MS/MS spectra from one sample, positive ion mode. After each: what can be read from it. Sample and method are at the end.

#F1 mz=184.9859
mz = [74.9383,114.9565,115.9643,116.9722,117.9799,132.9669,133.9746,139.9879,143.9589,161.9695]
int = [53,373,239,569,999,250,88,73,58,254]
Likely inorganic or metal-containing ion. Retention 5.7 min.

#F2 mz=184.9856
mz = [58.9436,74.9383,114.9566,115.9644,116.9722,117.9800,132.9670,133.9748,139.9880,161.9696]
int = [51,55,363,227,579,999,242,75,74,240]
Likely inorganic or metal-containing ion. Retention 5.7 min.

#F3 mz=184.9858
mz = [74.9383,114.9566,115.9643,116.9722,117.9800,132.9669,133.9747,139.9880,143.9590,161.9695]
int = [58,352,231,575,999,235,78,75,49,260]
Likely inorganic or metal-containing ion. Retention 5.6 min.

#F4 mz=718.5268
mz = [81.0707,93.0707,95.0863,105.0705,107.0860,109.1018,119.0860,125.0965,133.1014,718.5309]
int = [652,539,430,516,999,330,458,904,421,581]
Ranked ion formulas (unconfirmed): C42H72NO8+ (score 0.73, explains 100%). Top candidate: [M+H]+ of C42H71NO8. If C42H72NO8+: assigned ions: 133.1014 C10H13+, 125.0965 C8H13O+, 119.0860 C9H11+, 109.1018 C8H13+, 107.0860 C8H11+, 105.0705 C8H9+, 95.0863 C7H11+, 93.0707 C7H9+, 81.0707 C6H9+. Retention 5.6 min.

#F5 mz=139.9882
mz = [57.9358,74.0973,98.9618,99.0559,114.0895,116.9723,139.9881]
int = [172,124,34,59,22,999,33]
Likely inorganic or metal-containing ion. A better scan would help confirm this. Retention 5.7 min.

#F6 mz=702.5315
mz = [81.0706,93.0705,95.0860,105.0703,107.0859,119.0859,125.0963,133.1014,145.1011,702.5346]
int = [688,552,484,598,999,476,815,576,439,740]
Ranked ion formulas (unconfirmed): C42H72NO7+ (score 0.78, explains 100%). Top candidate: [M+H]+ of C42H71NO7. If C42H72NO7+: assigned ions: 145.1011 C11H13+, 133.1014 C10H13+, 125.0963 C8H13O+, 119.0859 C9H11+, 107.0859 C8H11+, 105.0703 C8H9+, 95.0860 C7H11+, 93.0705 C7H9+, 81.0706 C6H9+. Retention 5.7 min.

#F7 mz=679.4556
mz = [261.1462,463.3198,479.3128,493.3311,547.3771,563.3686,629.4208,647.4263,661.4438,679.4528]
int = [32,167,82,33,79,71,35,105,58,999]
Neutral losses: H2O to 661.4438. Retention 5.7 min.

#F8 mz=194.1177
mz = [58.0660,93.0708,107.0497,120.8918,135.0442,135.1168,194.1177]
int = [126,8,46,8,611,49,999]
Ion C11H16NO2+, likely [M]+ of C11H16NO2; structure open. Retention 5.7 min.
Annotated peaks: 58.0660 = C3H8N+ (loss of C8H8O2) | 107.0497 = C7H7O+ (loss of C4H9NO) | 135.0442 = C8H7O2+ (loss of C3H9N) | 135.1168 = C10H15+ (loss of CHNO2) | 194.1177 = C11H16NO2+ precursor
Candidates for C11H16NO2 [M]+, with the chance of each: (4-carboxyphenyl)methyl-trimethylazanium, C[N+](C)(C)Cc1ccc(C(=O)O)cc1, p=0.57 | (3-carboxyphenyl)methyl-trimethylazanium, C[N+](C)(C)Cc1cccc(C(=O)O)c1, p=0.06 | something else, p=0.37

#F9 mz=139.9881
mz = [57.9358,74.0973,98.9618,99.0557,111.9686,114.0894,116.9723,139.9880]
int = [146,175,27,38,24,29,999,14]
Likely inorganic or metal-containing ion. A better scan would help confirm this. Retention 5.6 min.

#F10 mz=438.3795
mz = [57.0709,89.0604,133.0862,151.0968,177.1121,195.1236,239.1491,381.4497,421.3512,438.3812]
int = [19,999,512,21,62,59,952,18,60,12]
Ion C23H52NO6+, likely [M+NH4]+ of C23H48O6; structure open. Retention 5.6 min.
Annotated peaks: 195.1236 = C8H19O5+ | 239.1491 = C10H23O6+ (loss of C13H29N) | 438.3812 = C23H52NO6+ precursor
Candidates for C23H48O6 [M+NH4]+, with the chance of each: 2-[2-[2-[2-(2-tridecoxyethoxy)ethoxy]ethoxy]ethoxy]ethanol, CCCCCCCCCCCCCOCCOCCOCCOCCOCCO, p=0.20 | CCCCCCCCCCCC(C)OCCOCCOCCOCCOCCO (in silico), p=0.11 | something else, p=0.69

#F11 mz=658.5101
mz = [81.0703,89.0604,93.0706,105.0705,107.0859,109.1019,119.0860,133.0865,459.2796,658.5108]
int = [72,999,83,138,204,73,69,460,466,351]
Ion C33H72NO11+, likely [M+NH4]+ of C33H68O11; structure open. Class: Organooxygen compounds. Retention 5.6 min.
Annotated peaks: 81.0703 = C6H9+ | 89.0604 = C4H9O2+ | 93.0706 = C7H9+ | 105.0705 = C8H9+ | 107.0859 = C8H11+ | 109.1019 = C8H13+ | 119.0860 = C9H11+ | 133.0865 = C6H13O3+ | 459.2796 = C20H43O11+ (loss of C13H29N) | 658.5108 = C33H72NO11+ precursor
Candidates for C33H68O11 [M+NH4]+, with the chance of each: C13-Alcohol-10-ethoxylate, CCCCCCCCCCCCCOCCOCCOCCOCCOCCOCCOCCOCCOCCOCCO, p=0.22 | CCCCCCCCCCCC(C)OCCOCCOCCOCCOCCOCCOCCOCCOCCOCCO, p=0.20 | CC(C)CCCCCCCCCCOCCOCCOCCOCCOCCOCCOCCOCCOCCOCCO, p=0.05 | something else, p=0.53

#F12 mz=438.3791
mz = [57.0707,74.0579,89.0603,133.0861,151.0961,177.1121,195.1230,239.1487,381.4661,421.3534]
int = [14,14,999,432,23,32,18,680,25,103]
Ion C23H52NO6+, likely [M+NH4]+ of C23H48O6; structure open. Class: Organooxygen compounds. Retention 5.7 min.
Annotated peaks: 239.1487 = C10H23O6+ (loss of C13H29N) | 421.3534 = C23H49O6+ (loss of NH3)
Candidates for C23H48O6 [M+NH4]+, with the chance of each: 2-[2-[2-[2-(2-tridecoxyethoxy)ethoxy]ethoxy]ethoxy]ethanol, CCCCCCCCCCCCCOCCOCCOCCOCCOCCO, p=0.13 | CCCCCCCCCCCC(C)OCCOCCOCCOCCOCCO (in silico), p=0.08 | CCCCCCCC(CCCCC)OCCOCCOCCOCCOCCO, p=0.03 | something else, p=0.76

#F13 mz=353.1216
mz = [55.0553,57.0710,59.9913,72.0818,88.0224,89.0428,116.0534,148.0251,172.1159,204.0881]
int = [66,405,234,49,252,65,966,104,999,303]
Small ions: 57.0710 C4H9+, 55.0553 C4H7+. Retention 5.6 min.

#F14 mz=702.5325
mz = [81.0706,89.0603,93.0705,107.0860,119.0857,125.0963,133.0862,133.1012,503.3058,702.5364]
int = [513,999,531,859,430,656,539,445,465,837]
Best ion formula, uncertain: C35H76NO12+. A better scan would help confirm this. Retention 5.6 min.
Annotated peaks: 81.0706 = C6H9+ | 89.0603 = C4H9O2+ | 93.0705 = C7H9+ | 107.0860 = C8H11+ | 119.0857 = C9H11+ | 125.0963 = C8H13O+ | 133.0862 = C6H13O3+ | 133.1012 = C10H13+ | 503.3058 = C22H47O12+ (loss of C13H29N) | 702.5364 = C35H76NO12+ precursor
Candidates for C35H72O12 [M+NH4]+, with the chance of each: CCCCCCCCCCCCCOCCOCCOCCOCCOCCOCCOCCOCCOCCOCCOCCO, p=0.33 | CC(C)CCCCCCCCCCOCCOCCOCCOCCOCCOCCOCCOCCOCCOCCOCCO, p=0.03 | something else, p=0.64

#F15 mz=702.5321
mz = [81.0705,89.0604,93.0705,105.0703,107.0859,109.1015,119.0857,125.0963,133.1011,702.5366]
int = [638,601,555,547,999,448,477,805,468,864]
Best ion formula, uncertain: C35H76NO12+. A better scan would help confirm this. Retention 5.6 min.
Annotated peaks: 81.0705 = C6H9+ | 89.0604 = C4H9O2+ | 93.0705 = C7H9+ | 105.0703 = C8H9+ | 107.0859 = C8H11+ | 109.1015 = C8H13+ | 119.0857 = C9H11+ | 125.0963 = C8H13O+ | 133.1011 = C10H13+ | 702.5366 = C35H76NO12+ precursor
Candidates for C35H72O12 [M+NH4]+, with the chance of each: CCCCCCCCCCCCCOCCOCCOCCOCCOCCOCCOCCOCCOCCOCCOCCO, p=0.29 | something else, p=0.71

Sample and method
Sample origin: Acalypha siamensis
Instrument: Q Exactive
This injection: method: Q Exactive, reverse phase C18, ESI positive; extract: ethyl acetate (100%); material: leaves
Title: sdiv ecometabolomics toydataset
